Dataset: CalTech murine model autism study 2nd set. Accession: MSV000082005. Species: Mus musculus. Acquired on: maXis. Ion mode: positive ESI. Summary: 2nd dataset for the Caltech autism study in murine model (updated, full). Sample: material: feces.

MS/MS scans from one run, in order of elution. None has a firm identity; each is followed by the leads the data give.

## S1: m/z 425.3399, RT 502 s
423.3600 1.000 | 425.3402 0.902 precursor
423.3234 0.893 | 189.1621 0.707 C14H21+
407.3289 0.691 C29H43O+ loss of H2O | 191.1773 0.478 C14H23+
149.1315 0.440 C11H17+ | 159.1161 0.436 C12H15+
187.1472 0.433 C14H19+ | 109.1007 0.375 C8H13+
What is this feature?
Best ion formula, uncertain: C29H45O2+.

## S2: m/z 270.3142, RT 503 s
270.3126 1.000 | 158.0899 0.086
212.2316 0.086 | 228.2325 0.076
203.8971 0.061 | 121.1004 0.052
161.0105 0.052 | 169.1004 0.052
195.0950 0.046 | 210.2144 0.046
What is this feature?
Best ion formula, uncertain: C18H40N+.

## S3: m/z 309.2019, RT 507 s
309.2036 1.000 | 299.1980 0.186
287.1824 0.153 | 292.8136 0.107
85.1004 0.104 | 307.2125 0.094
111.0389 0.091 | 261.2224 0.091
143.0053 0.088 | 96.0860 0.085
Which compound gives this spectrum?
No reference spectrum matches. Formula: undetermined. Small ions: 85.1004 C6H13+.

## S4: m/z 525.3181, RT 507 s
353.3049 1.000 C22H41O3+ | 507.3086 0.166 C25H48O8P+ loss of H2O
354.3071 0.152 | 184.0703 0.108
489.2957 0.078 C25H46O7P+ loss of 2 H2O | 522.3419 0.076
155.0094 0.073 C3H8O5P+ | 83.0860 0.057 C6H11+
490.2940 0.047 | 508.3136 0.035
Identity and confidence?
A weak lead: LPG 19:1, C25H49O9P, [M+H]+.

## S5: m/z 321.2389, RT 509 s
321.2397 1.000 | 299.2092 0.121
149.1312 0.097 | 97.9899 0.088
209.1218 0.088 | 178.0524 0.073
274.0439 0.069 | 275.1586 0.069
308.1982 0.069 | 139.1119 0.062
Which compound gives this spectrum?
The ion is C18H34NaO3+. This ion alone may not settle the call.

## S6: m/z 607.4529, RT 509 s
607.4546 1.000 precursor | 337.2336 0.129
165.0907 0.110 C10H13O2+ | 166.0945 0.022
604.4420 0.018 | 605.4259 0.015
429.3727 0.015 | 604.4030 0.015
338.2328 0.014 | 151.0741 0.012 C9H11O2+
What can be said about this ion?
Best ion formula, uncertain: C34H64NaO7+.

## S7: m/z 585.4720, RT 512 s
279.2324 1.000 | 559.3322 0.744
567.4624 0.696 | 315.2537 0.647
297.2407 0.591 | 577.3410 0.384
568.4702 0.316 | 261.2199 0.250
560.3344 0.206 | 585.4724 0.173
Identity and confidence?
Best ion formula, uncertain: C34H65O7+. A better scan would help confirm this.

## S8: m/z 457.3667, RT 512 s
457.3670 1.000 precursor | 439.3546 0.790 C30H47O2+ loss of H2O
215.1793 0.488 C16H23+ | 421.3413 0.480
201.1620 0.307 C15H21+ | 133.1015 0.270 C10H13+
175.1457 0.220 | 135.1165 0.210 C10H15+
440.3609 0.208 | 173.1326 0.205 C13H17+
Annotation?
Ion C30H49O3+, likely [M+H]+ of C30H48O3; structure open.

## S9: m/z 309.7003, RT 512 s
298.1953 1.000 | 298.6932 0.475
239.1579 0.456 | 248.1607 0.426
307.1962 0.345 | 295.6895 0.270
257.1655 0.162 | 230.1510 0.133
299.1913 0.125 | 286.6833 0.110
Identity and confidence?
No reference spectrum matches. Formula: undetermined.

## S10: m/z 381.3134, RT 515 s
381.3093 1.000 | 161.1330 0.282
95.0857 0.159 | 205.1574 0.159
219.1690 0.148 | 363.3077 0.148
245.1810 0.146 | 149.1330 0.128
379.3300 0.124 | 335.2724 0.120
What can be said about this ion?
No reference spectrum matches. Formula: undetermined. Neutral losses: C2H6O to 335.2724. Small ions: 95.0857 C7H11+.

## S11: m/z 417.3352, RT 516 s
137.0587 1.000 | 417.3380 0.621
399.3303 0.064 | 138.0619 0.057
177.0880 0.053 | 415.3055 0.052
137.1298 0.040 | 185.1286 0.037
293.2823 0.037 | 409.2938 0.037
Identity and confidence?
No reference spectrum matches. Ranked ion formulas (unconfirmed): C27H45O3+, score 0.16.

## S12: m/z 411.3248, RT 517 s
411.3251 1.000 precursor | 409.3469 0.111
203.1423 0.094 C14H19O+ | 217.1567 0.066 C15H21O+
189.1617 0.038 C14H21+ | 183.0383 0.034
155.0104 0.033 | 201.1625 0.028 C15H21+
133.0999 0.028 C10H13+ | 215.1788 0.028 C16H23+
Best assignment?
Best ion formula, uncertain: C28H43O2+.

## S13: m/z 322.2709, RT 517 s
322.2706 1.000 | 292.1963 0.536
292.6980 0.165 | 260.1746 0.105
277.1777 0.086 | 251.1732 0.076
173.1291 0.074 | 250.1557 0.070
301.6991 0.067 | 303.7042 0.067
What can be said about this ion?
The ion is C18H37NNaO2+. This ion alone may not settle the call.

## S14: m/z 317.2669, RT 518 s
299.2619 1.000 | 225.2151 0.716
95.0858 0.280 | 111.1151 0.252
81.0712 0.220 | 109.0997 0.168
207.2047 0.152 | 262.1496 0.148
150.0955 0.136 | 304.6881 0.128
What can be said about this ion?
Ion C18H37O4+, likely [M+H]+ of C18H36O4; structure open. Much of the strong signal is not assigned to this ion.

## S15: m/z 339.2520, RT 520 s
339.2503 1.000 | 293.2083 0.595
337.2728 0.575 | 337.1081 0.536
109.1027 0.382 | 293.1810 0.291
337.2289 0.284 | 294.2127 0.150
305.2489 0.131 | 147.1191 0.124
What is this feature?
Best ion formula, uncertain: C20H35O4+. Much of the strong signal is not assigned to this ion.
